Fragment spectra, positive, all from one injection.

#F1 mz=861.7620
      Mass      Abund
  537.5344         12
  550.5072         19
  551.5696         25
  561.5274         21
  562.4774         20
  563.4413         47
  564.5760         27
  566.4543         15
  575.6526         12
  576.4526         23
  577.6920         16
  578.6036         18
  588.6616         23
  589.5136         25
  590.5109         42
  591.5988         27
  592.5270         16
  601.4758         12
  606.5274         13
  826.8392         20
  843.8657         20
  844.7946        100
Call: Ion formula C53H101N2O6+; adduct and structure open. Another ion of the same compound would help confirm this. RT = 27.0 min

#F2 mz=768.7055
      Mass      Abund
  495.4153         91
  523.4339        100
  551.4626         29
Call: Best ion formula, uncertain: C47H94NO6+. Much of the strong signal is not assigned to this ion. RT = 27.0 min

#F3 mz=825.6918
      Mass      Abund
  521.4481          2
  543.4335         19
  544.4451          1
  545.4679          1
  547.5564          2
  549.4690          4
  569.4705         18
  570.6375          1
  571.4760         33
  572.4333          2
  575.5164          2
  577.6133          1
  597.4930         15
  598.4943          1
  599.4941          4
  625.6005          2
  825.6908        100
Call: Ion formula C51H94NaO6+; adduct and structure open. This scan alone may not settle the call. RT = 27.0 min

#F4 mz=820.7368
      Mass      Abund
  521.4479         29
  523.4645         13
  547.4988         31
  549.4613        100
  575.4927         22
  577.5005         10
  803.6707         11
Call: Best ion formula, uncertain: C51H98NO6+. This scan alone may not settle the call. Much of the strong signal is not assigned to this ion. RT = 27.1 min

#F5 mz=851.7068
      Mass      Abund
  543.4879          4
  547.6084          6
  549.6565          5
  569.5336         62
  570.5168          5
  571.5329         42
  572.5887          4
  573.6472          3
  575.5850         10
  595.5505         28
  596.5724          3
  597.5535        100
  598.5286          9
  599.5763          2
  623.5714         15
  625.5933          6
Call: Ion formula C53H96NaO6+; adduct and structure open. This scan alone may not settle the call. RT = 27.1 min

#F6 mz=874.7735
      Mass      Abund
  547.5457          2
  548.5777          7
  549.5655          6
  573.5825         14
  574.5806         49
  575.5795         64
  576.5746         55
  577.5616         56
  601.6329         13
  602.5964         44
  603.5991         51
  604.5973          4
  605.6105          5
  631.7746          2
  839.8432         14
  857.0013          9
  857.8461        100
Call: Best ion formula, uncertain: C55H102NO6+. The selected precursor is its M+2 isotope peak. RT = 27.1 min

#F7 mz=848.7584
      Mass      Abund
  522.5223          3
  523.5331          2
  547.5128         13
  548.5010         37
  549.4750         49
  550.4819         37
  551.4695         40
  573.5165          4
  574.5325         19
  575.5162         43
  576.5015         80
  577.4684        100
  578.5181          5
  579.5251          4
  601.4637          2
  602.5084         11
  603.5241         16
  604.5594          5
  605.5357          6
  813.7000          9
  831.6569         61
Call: Best ion formula, uncertain: C53H100NO6+. The selected precursor is its M+2 isotope peak. (p = 0.52). RT = 27.1 min

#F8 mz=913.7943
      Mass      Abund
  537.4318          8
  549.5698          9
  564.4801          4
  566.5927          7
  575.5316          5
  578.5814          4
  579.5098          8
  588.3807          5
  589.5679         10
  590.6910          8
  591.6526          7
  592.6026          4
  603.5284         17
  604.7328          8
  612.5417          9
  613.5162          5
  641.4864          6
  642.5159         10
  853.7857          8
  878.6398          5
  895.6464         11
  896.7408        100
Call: Best ion formula, uncertain: C57H105N2O6+. Another ion of the same compound would help confirm this. RT = 27.2 min

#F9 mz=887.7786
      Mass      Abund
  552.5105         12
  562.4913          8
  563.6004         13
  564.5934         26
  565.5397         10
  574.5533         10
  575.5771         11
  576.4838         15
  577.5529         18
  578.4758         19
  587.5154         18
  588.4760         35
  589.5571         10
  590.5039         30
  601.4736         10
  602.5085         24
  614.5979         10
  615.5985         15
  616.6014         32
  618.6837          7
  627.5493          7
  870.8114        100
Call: Best ion formula, uncertain: C55H103N2O6+. Another ion of the same compound would help confirm this. (p = 0.72). RT = 27.2 min.
Assigned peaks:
  574.5533 = C38H72NO2+
  575.5771 = C39H75O2+
  576.4838 = C35H64N2O4+•
  577.5529 = C38H73O3+
  578.4758 = C35H64NO5+
  587.5154 = C37H67N2O3+
  588.4760 = C37H64O5+•
  589.5571 = C39H73O3+
  590.5039 = C36H66N2O4+•
  616.6014 = C41H78NO2+

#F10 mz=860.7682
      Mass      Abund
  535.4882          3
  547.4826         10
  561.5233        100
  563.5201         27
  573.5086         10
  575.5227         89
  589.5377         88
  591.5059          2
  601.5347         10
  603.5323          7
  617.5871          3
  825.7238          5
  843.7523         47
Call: Best ion formula, uncertain: C54H102NO6+. RT = 27.3 min.
Assigned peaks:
  561.5233 = C37H69O3+
  573.5086 = C34H69O6+
  575.5227 = C34H71O6+
  589.5377 = C35H73O6+
  603.5323 = C39H71O4+

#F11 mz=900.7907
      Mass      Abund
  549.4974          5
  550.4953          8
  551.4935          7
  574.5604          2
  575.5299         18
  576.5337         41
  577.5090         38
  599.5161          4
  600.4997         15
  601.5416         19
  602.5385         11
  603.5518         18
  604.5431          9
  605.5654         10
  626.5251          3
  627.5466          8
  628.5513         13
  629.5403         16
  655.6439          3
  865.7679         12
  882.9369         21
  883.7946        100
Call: Best ion formula, uncertain: C57H104NO6+. The selected precursor is its M+2 isotope peak. (p = 0.77). RT = 27.3 min

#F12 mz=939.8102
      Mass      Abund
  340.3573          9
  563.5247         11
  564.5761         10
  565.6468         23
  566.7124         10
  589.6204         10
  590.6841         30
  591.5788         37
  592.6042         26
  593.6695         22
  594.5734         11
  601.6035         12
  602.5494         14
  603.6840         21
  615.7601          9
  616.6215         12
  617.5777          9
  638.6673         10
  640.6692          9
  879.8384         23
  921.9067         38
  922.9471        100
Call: Best ion formula, uncertain: C59H107N2O6+. Another ion of the same compound would help confirm this. RT = 27.3 min

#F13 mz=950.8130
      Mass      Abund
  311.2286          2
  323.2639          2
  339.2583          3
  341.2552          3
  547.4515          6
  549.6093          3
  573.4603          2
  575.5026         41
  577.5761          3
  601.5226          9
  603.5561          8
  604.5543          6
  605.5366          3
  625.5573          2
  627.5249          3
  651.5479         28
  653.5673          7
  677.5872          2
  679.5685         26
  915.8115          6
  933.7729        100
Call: Best ion formula, uncertain: C61H108NO6+. RT = 27.4 min

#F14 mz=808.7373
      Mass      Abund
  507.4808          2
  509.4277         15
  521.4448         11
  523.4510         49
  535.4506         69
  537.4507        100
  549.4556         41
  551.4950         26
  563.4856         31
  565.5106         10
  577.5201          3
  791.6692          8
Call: Best ion formula, uncertain: C50H98NO6+. RT = 27.4 min

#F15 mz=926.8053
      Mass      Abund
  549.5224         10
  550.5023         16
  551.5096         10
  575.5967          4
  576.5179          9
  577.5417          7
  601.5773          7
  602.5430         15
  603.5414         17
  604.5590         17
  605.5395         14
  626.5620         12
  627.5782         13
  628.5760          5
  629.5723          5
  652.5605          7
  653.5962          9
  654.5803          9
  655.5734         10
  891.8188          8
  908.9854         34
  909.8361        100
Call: Ion formula C59H106NO6+; adduct and structure open. The selected precursor is its M+2 isotope peak. RT = 27.4 min

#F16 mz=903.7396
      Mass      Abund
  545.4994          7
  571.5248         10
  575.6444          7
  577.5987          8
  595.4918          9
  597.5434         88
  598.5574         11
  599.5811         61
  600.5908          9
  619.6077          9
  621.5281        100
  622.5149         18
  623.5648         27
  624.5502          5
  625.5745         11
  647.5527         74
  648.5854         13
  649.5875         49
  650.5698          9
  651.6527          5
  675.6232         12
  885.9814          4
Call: Best ion formula, uncertain: C59H99O6+. This scan alone may not settle the call. RT = 27.4 min

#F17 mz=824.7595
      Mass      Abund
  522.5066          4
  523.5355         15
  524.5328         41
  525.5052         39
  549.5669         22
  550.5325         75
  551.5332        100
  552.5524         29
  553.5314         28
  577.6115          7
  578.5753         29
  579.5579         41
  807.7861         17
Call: Best ion formula, uncertain: C51H100NO6+. The selected precursor is its M+2 isotope peak. RT = 27.5 min

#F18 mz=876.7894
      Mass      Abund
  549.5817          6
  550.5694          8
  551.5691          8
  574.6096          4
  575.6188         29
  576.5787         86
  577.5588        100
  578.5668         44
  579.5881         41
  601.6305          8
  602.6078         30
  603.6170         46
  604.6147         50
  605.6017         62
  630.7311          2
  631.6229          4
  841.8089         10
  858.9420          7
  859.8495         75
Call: Best ion formula, uncertain: C55H104NO6+. The selected precursor is its M+2 isotope peak. RT = 27.6 min

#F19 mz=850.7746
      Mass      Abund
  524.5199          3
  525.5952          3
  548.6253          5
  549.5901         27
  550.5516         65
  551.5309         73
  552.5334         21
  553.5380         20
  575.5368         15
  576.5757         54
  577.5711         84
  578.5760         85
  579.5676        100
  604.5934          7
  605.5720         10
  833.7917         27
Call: Best ion formula, uncertain: C53H102NO6+. The selected precursor is its M+2 isotope peak. RT = 27.6 min

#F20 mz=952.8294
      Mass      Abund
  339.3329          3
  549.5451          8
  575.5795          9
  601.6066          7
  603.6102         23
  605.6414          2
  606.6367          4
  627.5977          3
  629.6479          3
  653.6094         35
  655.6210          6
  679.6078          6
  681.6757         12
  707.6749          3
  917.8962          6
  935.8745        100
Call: Best ion formula, uncertain: C61H110NO6+. This scan alone may not settle the call. Much of the strong signal is not assigned to this ion. RT = 27.7 min

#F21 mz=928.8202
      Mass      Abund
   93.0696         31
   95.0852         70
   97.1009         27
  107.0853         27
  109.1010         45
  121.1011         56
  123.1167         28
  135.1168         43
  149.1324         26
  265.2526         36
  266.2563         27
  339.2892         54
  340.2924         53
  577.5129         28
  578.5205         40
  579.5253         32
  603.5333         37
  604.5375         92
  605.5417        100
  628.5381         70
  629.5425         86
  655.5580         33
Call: Best ion formula, uncertain: C59H108NO6+. The selected precursor is its M+2 isotope peak. RT = 27.8 min

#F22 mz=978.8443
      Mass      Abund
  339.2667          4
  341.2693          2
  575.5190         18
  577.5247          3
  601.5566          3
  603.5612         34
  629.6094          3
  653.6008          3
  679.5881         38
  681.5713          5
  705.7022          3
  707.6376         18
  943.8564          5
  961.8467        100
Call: Ion formula C63H112NO6+; adduct and structure open. This scan alone may not settle the call. (p = 0.95). RT = 27.8 min.
Assigned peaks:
  575.5190 = C41H67O+
  603.5612 = C39H73NO3+•
  679.5881 = C42H79O6+
  961.8467 = C63H111NO5+•

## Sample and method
Organism or sample type: Homo sapiens
Acquired on: LTQ Orbitrap Velos
Time: 48 h post infection
Treatment: mock infection
Strain: Huh7 cell line
Method: positive ion mode lipidomics, LC-MS/MS
Material: cultured cells (lipid extract)
Data set: A global lipid map defines a network essential for Zika virus replication
Accession: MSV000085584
